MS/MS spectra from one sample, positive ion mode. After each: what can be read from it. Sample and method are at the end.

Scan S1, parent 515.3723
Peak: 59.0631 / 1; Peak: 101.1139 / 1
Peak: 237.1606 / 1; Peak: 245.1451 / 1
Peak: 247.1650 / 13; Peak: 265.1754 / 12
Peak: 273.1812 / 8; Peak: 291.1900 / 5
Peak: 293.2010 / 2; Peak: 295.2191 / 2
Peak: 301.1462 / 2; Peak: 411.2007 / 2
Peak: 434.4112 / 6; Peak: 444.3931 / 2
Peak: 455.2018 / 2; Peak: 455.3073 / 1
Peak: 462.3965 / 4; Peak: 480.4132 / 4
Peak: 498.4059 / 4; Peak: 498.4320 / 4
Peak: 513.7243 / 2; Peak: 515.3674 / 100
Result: Best ion formula, uncertain: C30H52NaO5+. A better scan would help confirm this. Observed at 142 s.

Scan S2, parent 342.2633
Peak: 60.0837 / 1; Peak: 85.0288 / 11 [C4H5O2+]
Peak: 88.1119 / 1 [C5H14N+]; Peak: 121.1007 / 1 [C9H13+]
Peak: 144.1044 / 1; Peak: 163.1468 / 1 [C12H19+]
Peak: 181.1602 / 1; Peak: 261.2318 / 1
Peak: 271.2023 / 1; Peak: 279.2262 / 1
Peak: 283.1897 / 6 [C16H27O4+]; Peak: 289.2031 / 1
Peak: 289.2181 / 3; Peak: 301.1395 / 14
Peak: 307.1299 / 1; Peak: 307.1912 / 1
Peak: 307.2265 / 3 [C19H31O3+]; Peak: 325.1916 / 1
Peak: 325.2346 / 2 [C19H33O4+]; Peak: 342.2620 / 100 [C19H36NO4+ precursor]
Result: Best ion formula, uncertain: C19H36NO4+. (p = 0.63). Observed at 35 s.

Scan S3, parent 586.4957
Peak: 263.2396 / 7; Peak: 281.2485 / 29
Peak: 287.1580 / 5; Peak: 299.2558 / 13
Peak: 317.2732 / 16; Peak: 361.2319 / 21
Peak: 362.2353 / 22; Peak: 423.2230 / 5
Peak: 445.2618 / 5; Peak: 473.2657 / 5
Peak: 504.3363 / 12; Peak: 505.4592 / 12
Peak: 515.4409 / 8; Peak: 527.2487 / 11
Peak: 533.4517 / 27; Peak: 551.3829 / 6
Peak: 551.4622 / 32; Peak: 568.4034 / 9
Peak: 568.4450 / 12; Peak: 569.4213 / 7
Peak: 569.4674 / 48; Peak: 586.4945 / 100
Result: Precursor loses H2O + NH3 to 551.4622. Ranked ion formulas (unconfirmed): C33H68N3O3S+ 0.13. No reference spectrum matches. Observed at 118 s.

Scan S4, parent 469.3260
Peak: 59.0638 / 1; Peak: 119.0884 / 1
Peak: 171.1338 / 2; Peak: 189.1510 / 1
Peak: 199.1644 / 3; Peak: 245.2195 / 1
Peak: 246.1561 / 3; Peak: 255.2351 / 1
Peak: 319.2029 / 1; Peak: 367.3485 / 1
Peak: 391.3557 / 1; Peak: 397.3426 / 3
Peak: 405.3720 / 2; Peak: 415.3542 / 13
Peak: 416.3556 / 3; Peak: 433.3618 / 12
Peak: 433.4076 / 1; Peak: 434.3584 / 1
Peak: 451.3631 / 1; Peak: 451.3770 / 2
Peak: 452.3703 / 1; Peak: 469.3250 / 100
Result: Best ion formula, uncertain: C28H46NaO4+. This ion alone may not settle the call. Observed at 116 s.

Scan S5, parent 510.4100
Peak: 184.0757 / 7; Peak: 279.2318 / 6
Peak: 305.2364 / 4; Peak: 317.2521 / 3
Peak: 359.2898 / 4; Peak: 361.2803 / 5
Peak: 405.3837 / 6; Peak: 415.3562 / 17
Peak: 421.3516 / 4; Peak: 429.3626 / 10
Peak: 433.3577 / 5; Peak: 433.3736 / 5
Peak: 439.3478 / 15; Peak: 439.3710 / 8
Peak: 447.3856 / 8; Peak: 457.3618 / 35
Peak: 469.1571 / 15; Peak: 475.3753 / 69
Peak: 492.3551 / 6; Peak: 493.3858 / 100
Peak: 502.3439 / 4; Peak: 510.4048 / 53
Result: Precursor loses NH3 to 493.3858, H2O + NH3 to 475.3753. Formula: undetermined. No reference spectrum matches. Observed at 92 s.

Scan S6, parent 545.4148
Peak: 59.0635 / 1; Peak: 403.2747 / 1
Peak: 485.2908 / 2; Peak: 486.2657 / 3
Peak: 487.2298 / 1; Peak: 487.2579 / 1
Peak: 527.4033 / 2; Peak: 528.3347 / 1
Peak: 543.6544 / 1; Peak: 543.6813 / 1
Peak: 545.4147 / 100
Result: Best ion formula, uncertain: C32H58NaO5+. This ion alone may not settle the call. Observed at 135 s.

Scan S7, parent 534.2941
Peak: 86.0972 / 1; Peak: 162.9556 / 3 [C2H5KO4P+]
Peak: 313.2710 / 1 [C19H37O3+]; Peak: 403.3647 / 1
Peak: 475.2185 / 21 [C21H41KO7P+]; Peak: 481.3681 / 1
Peak: 499.3768 / 3; Peak: 517.2513 / 1
Peak: 517.3856 / 5; Peak: 534.2936 / 100 [C24H50KNO7P+ precursor]
Result: A weak lead: LPC 16:0, C24H50NO7P, [M+K]+. This ion alone may not settle the call. (p = 0.70). Observed at 89 s.

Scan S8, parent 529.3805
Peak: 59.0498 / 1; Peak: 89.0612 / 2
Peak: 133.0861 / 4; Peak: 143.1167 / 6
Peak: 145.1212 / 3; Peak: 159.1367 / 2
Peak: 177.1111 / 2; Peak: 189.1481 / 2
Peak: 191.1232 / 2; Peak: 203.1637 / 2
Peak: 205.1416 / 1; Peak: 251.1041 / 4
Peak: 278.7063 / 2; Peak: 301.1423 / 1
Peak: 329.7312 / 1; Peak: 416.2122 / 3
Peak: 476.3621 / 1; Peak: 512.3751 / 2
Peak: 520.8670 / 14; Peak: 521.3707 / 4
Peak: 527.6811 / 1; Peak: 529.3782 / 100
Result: Fragments with one fitting formula: 59.0498 C3H7O+. Formula: undetermined. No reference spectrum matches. Observed at 31 s.

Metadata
Organism or sample type: Homo sapiens
Treatment: subcutaneous leptin
Clinical group: fatty liver disease (NAFLD)
Method: positive mode QTOF
Time: 12 months
Material: serum
Study: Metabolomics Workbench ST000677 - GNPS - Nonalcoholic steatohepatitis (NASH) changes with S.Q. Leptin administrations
Tags: Metabolomics Workbench, ST000677, MS analysis
